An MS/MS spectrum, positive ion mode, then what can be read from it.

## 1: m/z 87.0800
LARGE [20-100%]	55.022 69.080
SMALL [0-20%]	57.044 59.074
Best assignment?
Ion formula probably C5H11O+. A better scan would help confirm this. Some main peaks are unassigned, so the spectrum may be mixed. tR 827 s.

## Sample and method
Organism: Homo sapiens
MS platform: LTQ Orbitrap Velos (Thermo Scientific)
Preparation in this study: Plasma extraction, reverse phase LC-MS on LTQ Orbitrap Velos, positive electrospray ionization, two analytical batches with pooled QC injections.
Material: maternal plasma
Dataset: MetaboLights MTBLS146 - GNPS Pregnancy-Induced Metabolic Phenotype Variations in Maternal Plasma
